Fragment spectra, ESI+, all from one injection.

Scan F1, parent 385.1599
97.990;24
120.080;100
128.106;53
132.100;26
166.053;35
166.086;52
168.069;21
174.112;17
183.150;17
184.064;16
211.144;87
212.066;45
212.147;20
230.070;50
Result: Unassigned. tR 4.0 min.

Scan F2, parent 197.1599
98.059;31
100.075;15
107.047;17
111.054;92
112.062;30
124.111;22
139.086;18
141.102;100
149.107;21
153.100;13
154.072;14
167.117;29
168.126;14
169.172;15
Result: No confident match or formula. tR 4.1 min.

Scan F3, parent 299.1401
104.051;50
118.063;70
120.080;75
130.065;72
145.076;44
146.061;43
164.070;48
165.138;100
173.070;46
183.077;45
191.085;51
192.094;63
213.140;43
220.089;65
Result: Neutral losses: C3H2O3 to 213.140. Tentative formulas, best first: C14H23N2O3S+ 0.28. tR 4.1 min.

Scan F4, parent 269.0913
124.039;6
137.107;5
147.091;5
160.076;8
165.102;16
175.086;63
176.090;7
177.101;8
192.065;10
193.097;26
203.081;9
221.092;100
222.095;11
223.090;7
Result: Tentative formulas, best first: C15H13N2O3+ 0.46; C12H17N2O3S+ 0.08. tR 4.1 min.

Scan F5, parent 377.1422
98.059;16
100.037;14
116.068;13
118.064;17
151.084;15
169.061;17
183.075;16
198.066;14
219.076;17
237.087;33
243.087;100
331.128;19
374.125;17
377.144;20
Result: [M+H]+ of C17H20N4O6; best candidate, uncertain: Riboflavin, Cc1cc2nc3c(=O)[nH]c(=O)nc-3n(CC(O)C(O)C(O)CO)c2cc1C. Estimated probability 0.61. tR 4.2 min.
Assigned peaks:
  98.059: C5H8NO+
  118.064: C8H8N+
  151.084: C8H11N2O+
  169.061: C7H9N2O3+
  183.075: C8H11N2O3+
  198.066: C11H8N3O+
  219.076: C11H11N2O3+
  377.144: C17H21N4O6+ precursor
Structure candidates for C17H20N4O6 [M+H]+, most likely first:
  Riboflavin, Cc1cc2nc3c(=O)[nH]c(=O)nc-3n(CC(O)C(O)C(O)CO)c2cc1C, p=61%
  something else, p=39%

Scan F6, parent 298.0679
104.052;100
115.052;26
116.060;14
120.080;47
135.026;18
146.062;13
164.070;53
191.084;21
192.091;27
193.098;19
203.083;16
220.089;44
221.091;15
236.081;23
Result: Unknown. tR 4.2 min.

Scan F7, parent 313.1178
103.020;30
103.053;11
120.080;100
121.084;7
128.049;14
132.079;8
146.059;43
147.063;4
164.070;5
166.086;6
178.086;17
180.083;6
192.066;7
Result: Ion C14H21N2O4S+, likely [M+H]+ of C14H20N2O4S; structure open. Estimated probability 0.78. tR 4.2 min.
Assigned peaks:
  103.020: C4H7OS+
  103.053: C8H7+
  120.080: C8H10N+
  128.049: C9H6N+
  132.079: C9H10N+
  146.059: C9H8NO+
  164.070: C9H10NO2+
  166.086: C9H12NO2+
  178.086: C10H12NO2+
  180.083: C10H14NS+
Structure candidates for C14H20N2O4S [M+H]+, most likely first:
  CSCC(N)C(O)C(=O)NC(Cc1ccccc1)C(=O)O (in silico), p=10%
  something else, p=90%

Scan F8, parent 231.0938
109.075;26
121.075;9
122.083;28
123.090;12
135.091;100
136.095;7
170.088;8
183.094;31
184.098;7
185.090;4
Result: Tentative composition C13H15N2S+. Estimated probability 0.51. tR 4.3 min.
Assigned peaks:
  109.075: C6H9N2+
  121.075: C7H9N2+
  123.090: C7H11N2+
  135.091: C8H11N2+ (C5H4S lost)

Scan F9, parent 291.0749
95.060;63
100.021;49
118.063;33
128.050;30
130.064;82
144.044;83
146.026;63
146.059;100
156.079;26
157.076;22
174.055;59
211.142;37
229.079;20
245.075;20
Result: Not annotated. tR 4.3 min.

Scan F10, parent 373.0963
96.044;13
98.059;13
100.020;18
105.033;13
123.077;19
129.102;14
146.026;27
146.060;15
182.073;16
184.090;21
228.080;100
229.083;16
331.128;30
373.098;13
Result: Unassigned. tR 4.3 min.

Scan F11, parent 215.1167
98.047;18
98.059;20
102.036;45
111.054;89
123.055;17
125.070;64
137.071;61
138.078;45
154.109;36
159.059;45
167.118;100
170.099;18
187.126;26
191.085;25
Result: Neutral losses: C6H6 to 137.071. Tentative formulas, best first: C13H15N2O+ 0.69. Top candidate: [M+H]+ of C13H14N2O. Assuming C13H15N2O+: peaks explained: 137.071 C7H9N2O+, 125.070 C6H9N2O+, 123.055 C6H7N2O+, 111.054 C5H7N2O+, 98.059 C5H8NO+. tR 4.4 min.

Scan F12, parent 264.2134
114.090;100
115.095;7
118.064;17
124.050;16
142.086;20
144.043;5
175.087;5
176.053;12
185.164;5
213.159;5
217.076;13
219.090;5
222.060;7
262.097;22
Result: Tentative formulas, best first: C13H30NO4+ 0.17. tR 4.4 min.

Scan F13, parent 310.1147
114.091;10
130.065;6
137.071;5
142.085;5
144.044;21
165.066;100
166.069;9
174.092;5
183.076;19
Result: Tentative composition C15H17N3NaO3+. Another ion of the same compound would help confirm this. Estimated probability 0.60. tR 4.4 min.
Assigned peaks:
  114.091: C6H12NO+
  130.065: C9H8N+
  137.071: C7H9N2O+
  142.085: C7H12NO2+
  144.044: C9H6NO+
  174.092: C11H12NO+

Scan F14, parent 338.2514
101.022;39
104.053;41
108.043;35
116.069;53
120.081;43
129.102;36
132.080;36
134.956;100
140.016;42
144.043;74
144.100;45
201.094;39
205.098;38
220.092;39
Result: Low-mass fragments fit 116.069 C5H10NO2+. tR 4.4 min.

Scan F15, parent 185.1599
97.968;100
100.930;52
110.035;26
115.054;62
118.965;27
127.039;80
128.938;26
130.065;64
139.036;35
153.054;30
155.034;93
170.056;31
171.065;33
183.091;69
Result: No confident match or formula. tR 4.4 min.

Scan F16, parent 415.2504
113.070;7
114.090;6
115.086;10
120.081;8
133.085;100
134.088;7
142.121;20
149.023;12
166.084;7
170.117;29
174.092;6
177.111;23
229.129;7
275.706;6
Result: [M+H]+ of C18H38O10; a weak lead is Nonaethylene glycol, OCCOCCOCCOCCOCCOCCOCCOCCOCCO or something close to it. Another ion of the same compound would help confirm this. Estimated probability 0.51. tR 4.5 min.
Assigned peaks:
  133.085: C6H13O3+
  149.023: C8H5O3+
  177.111: C8H17O4+

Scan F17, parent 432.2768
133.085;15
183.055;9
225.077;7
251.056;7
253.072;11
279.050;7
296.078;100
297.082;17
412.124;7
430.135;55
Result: Tentative composition C18H42NO10+. Some main peaks are unassigned, so the spectrum may be mixed. tR 4.5 min.

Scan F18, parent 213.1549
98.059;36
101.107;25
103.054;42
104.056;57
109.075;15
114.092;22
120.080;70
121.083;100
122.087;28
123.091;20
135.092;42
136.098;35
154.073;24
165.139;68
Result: Low-mass fragments fit 101.107 C5H13N2+. tR 4.5 min.

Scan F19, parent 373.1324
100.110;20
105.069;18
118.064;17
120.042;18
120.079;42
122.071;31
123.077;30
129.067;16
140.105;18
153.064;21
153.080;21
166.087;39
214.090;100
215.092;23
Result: Low-mass fragments fit 100.110 C6H14N+. Tentative formulas, best first: C18H21N4O3S+ 0.09; C20H19F2N2O3+ 0.08. tR 4.5 min.

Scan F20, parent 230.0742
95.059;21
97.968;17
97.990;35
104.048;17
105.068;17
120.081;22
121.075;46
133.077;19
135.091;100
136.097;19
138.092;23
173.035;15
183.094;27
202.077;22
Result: No annotation. tR 4.6 min.

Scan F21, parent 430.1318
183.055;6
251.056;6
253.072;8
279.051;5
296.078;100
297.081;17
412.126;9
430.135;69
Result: [M+H]+ of C19H19N5O7, probably O=c1[nH]c(=O)c2nc(-c3c[nH]c4ccccc34)c(=O)n(CC(O)C(O)C(O)CO)c2[nH]1. Likely class: Pteridines and derivatives. Estimated probability 0.74. tR 4.6 min.
Assigned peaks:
  183.055: C11H7N2O+
  412.126: C19H18N5O6+ (H2O lost)
  430.135: C19H20N5O7+ precursor
Structure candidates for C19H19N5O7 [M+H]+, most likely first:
  O=c1[nH]c(=O)c2nc(-c3c[nH]c4ccccc34)c(=O)n(CC(O)C(O)C(O)CO)c2[nH]1, p=74%
  something else, p=26%

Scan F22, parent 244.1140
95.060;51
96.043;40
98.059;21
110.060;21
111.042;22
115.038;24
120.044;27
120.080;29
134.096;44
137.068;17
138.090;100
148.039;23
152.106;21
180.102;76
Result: Ion C11H18NO5+, likely [M+H]+ of C11H17NO5; structure open. A better scan would help confirm this. Estimated probability 0.79. tR 4.6 min.
Assigned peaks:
  96.043: C5H6NO+
  98.059: C5H8NO+
  110.060: C6H8NO+
  111.042: C6H7O2+
  115.038: C5H7O3+
  120.044: C7H6NO+
  120.080: C8H10N+
  134.096: C9H12N+
  138.090: C8H12NO+
  148.039: C8H6NO2+ (C3H12O3 lost)
  152.106: C9H14NO+ (C2H4O4 lost)
  180.102: C10H14NO2+ (CH2O2 + H2O lost)

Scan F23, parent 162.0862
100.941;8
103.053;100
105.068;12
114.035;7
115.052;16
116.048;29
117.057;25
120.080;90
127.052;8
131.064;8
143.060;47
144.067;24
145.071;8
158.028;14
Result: Not annotated. tR 4.7 min.

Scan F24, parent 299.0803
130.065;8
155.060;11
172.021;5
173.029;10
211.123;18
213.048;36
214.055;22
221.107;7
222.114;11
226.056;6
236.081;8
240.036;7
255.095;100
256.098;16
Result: Tentative composition C16H15N2O2S+. Estimated probability 0.72. tR 4.7 min.
Assigned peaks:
  130.065: C9H8N+
  155.060: C10H7N2+
  172.021: C10H6NS+
  211.123: C14H15N2+ (C2O2S lost)
  213.048: C12H9N2S+ (C4H6O2 lost)
  221.107: C15H13N2+ (CH2O2S lost)
  255.095: C15H15N2S+ (CO2 lost)

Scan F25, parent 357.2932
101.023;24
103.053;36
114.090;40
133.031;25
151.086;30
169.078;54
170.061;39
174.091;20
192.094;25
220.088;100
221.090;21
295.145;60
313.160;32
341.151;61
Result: Unassigned. tR 4.8 min.

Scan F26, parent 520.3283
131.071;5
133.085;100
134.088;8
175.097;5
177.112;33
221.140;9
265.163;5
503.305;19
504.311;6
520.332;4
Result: [M+NH4]+ of C22H46O12, probably undecaethylene glycol, OCCOCCOCCOCCOCCOCCOCCOCCOCCOCCOCCO. Likely class: Organooxygen compounds. Estimated probability 0.84. tR 4.8 min.
Assigned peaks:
  131.071: C6H11O3+
  133.085: C6H13O3+ from *CCOCCOCCO
  175.097: C8H15O4+
  177.112: C8H17O4+ from *CCOCCOCCOCCO
  265.163: C12H25O6+ from *CCOCCOCCOCCOCCOCCO
  503.305: C22H47O12+ (NH3 lost)
  520.332: C22H50NO12+ precursor
Structure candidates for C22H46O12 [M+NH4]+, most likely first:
  undecaethylene glycol, OCCOCCOCCOCCOCCOCCOCCOCCOCCOCCOCCO, p=84%
  something else, p=16%

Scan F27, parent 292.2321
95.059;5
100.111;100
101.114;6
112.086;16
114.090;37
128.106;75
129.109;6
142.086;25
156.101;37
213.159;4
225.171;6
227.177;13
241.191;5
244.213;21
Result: Low-mass fragments fit 100.111 C6H14N+. tR 4.8 min.

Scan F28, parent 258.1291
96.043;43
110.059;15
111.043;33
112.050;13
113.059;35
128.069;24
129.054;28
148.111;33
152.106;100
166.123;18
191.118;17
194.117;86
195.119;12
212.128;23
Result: Ion C12H20NO5+, likely [M+H]+ of C12H19NO5; structure open. Estimated probability 0.73. tR 4.9 min.
Assigned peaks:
  96.043: C5H6NO+
  110.059: C6H8NO+
  111.043: C6H7O2+
  113.059: C6H9O2+
  128.069: C6H10NO2+
  129.054: C6H9O3+
  148.111: C10H14N+
  152.106: C9H14NO+
  166.123: C10H16NO+ (C2H4O4 lost)
  194.117: C11H16NO2+ (CH2O2 + H2O lost)
  212.128: C11H18NO3+ (CH2O2 lost)

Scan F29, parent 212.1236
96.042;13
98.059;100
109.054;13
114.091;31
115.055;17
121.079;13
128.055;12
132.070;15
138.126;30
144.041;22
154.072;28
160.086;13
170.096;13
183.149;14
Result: No confident match or formula. tR 4.9 min.

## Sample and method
Sample origin: Photorhabdus or Xenorhabdus
MS platform: impact
Preparation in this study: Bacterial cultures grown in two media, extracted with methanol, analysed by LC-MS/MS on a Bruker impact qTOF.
Material: bacterial culture extract
Method: Bruker impact qTOF LC-MS/MS
Extract: methanol
Dataset: PhotoXeno Thai screen
Repository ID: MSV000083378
